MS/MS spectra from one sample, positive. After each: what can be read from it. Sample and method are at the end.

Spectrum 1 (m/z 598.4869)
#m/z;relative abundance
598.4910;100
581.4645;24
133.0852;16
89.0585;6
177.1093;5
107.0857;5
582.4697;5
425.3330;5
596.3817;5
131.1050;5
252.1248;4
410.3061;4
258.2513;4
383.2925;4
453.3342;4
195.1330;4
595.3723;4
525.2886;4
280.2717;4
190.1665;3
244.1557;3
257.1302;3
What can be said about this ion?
Ion formula probably C31H68NO9+. A better scan would help confirm this. Retention time: 7.5 min.

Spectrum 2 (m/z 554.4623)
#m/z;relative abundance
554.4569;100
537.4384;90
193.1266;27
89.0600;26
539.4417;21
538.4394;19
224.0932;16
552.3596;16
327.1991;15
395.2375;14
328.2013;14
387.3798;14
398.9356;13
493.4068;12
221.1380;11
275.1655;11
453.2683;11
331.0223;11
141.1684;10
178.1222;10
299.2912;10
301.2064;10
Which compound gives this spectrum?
Losses from the precursor: NH3 to 537.4384. By mass alone: 89.0600 C4H9O2+. Retention time: 7.5 min.

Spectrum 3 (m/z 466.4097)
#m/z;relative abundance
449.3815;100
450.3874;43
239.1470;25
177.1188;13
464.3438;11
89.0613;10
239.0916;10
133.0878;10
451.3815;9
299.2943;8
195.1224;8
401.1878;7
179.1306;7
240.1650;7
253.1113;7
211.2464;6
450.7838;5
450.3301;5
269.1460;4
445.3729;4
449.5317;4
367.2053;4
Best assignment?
Losses from the precursor: NH3 to 449.3815. Ion formula probably C25H56NO6+. This ion alone may not settle the call. Confidence 0.84. Retention time: 7.6 min.

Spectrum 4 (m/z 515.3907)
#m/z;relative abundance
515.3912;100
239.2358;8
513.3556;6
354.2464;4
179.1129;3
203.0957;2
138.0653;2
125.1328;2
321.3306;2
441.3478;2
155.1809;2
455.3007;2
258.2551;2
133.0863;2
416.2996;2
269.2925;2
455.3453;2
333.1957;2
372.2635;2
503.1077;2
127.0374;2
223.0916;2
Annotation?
The ion is C27H56NaO7+. This ion alone may not settle the call. Retention time: 7.6 min.

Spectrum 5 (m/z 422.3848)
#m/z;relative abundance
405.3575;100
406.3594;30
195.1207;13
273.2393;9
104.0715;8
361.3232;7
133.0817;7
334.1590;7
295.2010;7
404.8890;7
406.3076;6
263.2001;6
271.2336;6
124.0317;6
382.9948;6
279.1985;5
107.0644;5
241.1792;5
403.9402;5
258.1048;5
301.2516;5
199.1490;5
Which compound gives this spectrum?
Losses from the precursor: NH3 to 405.3575. Ion C23H52NO5+, likely [M+NH4]+ of C23H48O5; structure open. A better scan would help confirm this. Confidence 0.70. Retention time: 7.6 min.
Possible structures for C23H48O5 [M+NH4]+ (probability): 2-[2-[2-(2-pentadecoxyethoxy)ethoxy]ethoxy]ethanol, CCCCCCCCCCCCCCCOCCOCCOCCOCCO, p=0.24; not listed, p=0.76

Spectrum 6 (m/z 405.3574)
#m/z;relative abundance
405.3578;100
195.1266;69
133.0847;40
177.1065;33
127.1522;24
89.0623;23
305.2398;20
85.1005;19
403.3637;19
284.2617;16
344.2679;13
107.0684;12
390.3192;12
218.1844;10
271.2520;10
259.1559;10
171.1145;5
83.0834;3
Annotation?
The ion is C23H49O5+. A better scan would help confirm this. Some main peaks are unassigned, so the spectrum may be mixed. Retention time: 7.6 min.

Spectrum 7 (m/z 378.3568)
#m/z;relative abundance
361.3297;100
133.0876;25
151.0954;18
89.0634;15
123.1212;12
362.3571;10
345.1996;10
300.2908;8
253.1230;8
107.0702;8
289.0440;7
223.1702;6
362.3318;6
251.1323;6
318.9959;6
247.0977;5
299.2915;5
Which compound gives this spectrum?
Losses from the precursor: NH3 to 361.3297. Ion C21H48NO4+, likely [M+NH4]+ of C21H44O4; structure open. A better scan would help confirm this. Confidence 0.89. Retention time: 7.6 min.
Possible structures for C21H44O4 [M+NH4]+ (probability): 2-[2-(2-pentadecoxyethoxy)ethoxy]ethanol, CCCCCCCCCCCCCCCOCCOCCOCCO, p=0.41; CCC(C)CCCCCCCCCCCOCCOCCOCCO (in silico), p=0.03; not listed, p=0.56

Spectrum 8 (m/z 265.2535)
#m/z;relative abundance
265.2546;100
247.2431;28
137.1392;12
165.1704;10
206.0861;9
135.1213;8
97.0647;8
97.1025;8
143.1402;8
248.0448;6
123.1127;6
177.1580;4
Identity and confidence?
Losses from the precursor: H2O to 247.2431. Assigned ions: 247.2431 C18H31+, 97.0647 C6H9O+. Ion C18H33O+, likely [M+H]+ of C18H32O; structure open. Retention time: 7.6 min.

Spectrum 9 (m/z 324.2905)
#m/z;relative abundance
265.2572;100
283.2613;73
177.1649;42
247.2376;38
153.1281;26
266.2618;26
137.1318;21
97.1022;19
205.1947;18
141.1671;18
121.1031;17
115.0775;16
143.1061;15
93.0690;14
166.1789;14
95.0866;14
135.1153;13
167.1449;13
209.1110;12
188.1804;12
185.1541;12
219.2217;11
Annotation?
Ion formula probably C20H38NO2+. Retention time: 7.6 min.

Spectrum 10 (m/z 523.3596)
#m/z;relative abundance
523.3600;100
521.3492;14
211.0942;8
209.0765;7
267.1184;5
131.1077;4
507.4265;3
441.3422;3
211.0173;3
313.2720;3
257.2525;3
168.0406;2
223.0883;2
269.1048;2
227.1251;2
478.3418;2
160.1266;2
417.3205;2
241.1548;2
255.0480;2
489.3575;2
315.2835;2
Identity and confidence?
The ion is C28H52NaO7+. A better scan would help confirm this. Retention time: 7.6 min.

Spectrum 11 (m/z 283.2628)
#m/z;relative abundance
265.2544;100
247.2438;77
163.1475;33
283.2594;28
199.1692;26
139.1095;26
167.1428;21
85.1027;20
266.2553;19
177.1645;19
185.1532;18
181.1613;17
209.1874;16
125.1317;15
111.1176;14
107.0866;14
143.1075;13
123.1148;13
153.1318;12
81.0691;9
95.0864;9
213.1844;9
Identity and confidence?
The ion is C18H35O2+. A better scan would help confirm this. Retention time: 7.7 min.

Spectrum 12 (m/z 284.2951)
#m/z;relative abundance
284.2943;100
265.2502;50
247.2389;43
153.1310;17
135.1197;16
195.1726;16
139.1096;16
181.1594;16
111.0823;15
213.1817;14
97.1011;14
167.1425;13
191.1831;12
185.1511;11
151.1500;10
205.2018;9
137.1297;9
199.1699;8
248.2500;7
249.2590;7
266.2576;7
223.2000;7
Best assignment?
Losses from the precursor: H2O + NH3 to 249.2590. Peaks explained: 249.2590 C18H33+, 97.1011 C7H13+. Ion formula probably C18H38NO+. Some main peaks are unassigned, so the spectrum may be mixed. Retention time: 7.7 min.

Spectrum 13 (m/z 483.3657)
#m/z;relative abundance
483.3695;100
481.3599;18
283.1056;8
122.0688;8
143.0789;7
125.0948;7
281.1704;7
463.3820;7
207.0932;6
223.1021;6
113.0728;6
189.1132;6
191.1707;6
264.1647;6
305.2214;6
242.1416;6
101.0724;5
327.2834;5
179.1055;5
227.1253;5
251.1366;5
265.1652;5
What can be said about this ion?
Ion formula probably C28H51O6+. May be an in-source fragment. Retention time: 7.7 min.

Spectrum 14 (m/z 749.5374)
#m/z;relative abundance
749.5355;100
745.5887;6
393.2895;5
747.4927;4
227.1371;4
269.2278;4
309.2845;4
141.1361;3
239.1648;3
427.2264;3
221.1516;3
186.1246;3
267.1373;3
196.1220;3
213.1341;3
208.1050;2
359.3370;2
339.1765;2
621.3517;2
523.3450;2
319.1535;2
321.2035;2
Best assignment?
Ion formula probably C38H78NaO12+. This ion alone may not settle the call. Retention time: 7.7 min.

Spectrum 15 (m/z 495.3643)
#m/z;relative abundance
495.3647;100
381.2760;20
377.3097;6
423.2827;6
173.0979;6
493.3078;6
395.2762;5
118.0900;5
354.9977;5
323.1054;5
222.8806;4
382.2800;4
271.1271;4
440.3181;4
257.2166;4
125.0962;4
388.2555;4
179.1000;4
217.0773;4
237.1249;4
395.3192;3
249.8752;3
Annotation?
Ion formula probably C27H52NaO6+. This ion alone may not settle the call. Retention time: 7.7 min.

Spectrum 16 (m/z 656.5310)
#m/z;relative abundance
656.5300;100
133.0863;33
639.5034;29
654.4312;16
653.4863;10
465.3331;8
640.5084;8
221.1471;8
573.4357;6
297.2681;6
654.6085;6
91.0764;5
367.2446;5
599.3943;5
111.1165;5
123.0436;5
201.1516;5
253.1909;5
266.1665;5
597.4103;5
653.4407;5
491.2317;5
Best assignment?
Losses from the precursor: NH3 to 639.5034. Ion formula probably C34H74NO10+. A better scan would help confirm this. Retention time: 7.8 min.

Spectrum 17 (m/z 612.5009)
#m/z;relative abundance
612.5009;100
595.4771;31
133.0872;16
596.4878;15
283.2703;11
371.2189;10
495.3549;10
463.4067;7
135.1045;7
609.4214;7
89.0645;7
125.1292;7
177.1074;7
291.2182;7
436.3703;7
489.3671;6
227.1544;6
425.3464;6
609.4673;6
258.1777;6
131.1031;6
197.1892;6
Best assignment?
Losses from the precursor: NH3 to 595.4771. Ion formula probably C32H70NO9+. A better scan would help confirm this. Retention time: 7.8 min.

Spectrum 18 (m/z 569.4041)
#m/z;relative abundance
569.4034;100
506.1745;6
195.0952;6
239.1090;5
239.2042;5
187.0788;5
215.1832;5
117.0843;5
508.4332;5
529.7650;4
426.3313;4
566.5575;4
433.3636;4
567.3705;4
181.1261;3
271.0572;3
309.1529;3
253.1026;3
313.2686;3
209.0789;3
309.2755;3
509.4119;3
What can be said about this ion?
Ion formula probably C30H58NaO8+. This ion alone may not settle the call. Retention time: 7.8 min.

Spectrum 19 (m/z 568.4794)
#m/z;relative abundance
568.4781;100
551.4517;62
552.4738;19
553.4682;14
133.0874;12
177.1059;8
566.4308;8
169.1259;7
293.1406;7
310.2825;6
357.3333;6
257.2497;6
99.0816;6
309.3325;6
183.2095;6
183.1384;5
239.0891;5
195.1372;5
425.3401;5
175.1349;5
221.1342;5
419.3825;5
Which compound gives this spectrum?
Losses from the precursor: NH3 to 551.4517. [M+NH4]+ of C30H62O8; a weak lead is CCCCCCCCCCCCCCCCOCCOCCOCCOCCOCCOCCOCCO or something close to it. Class: Organooxygen compounds. A better scan would help confirm this. Confidence 0.61. Retention time: 7.8 min.
Possible structures for C30H62O8 [M+NH4]+ (probability): CCCCCCCCCCCCCCCCOCCOCCOCCOCCOCCOCCOCCO, p=0.61; not listed, p=0.39

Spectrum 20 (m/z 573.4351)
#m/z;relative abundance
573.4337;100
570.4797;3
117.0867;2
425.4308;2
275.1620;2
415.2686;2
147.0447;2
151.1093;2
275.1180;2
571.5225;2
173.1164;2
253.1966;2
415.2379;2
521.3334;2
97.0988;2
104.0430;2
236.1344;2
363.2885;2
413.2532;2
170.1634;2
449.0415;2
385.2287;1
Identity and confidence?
Ion formula probably C30H62NaO8+. This ion alone may not settle the call. Retention time: 7.8 min.

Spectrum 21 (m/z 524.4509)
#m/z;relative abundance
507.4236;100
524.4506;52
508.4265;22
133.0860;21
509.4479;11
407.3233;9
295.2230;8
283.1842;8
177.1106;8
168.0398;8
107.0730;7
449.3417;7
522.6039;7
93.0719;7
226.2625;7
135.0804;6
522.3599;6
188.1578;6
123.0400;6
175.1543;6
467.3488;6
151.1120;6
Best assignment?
Losses from the precursor: NH3 to 507.4236. Ion C28H62NO7+, likely [M+NH4]+ of C28H58O7; structure open. Class: Organooxygen compounds. A better scan would help confirm this. Confidence 0.91. Retention time: 7.8 min.
Possible structures for C28H58O7 [M+NH4]+ (probability): CCCCCCCCCCCCCCCCOCCOCCOCCOCCOCCOCCO, p=0.47; not listed, p=0.53

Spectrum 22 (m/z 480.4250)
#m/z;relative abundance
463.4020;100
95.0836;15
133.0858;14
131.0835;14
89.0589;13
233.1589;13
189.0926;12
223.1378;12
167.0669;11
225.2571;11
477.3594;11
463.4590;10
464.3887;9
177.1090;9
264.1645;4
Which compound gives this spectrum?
Ion C26H58NO6+, likely [M+NH4]+ of C26H54O6; structure open. Class: Organooxygen compounds. A better scan would help confirm this. Confidence 0.91. Retention time: 7.8 min.
Possible structures for C26H54O6 [M+NH4]+ (probability): 2-[2-[2-[2-(2-hexadecoxyethoxy)ethoxy]ethoxy]ethoxy]ethanol, CCCCCCCCCCCCCCCCOCCOCCOCCOCCOCCO, p=0.42; not listed, p=0.58

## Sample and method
Source: Homo sapiens
MS platform: maXis
Preparation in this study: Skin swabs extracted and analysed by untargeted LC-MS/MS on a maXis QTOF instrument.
Material: skin swab
Clinical group: healthy
Title: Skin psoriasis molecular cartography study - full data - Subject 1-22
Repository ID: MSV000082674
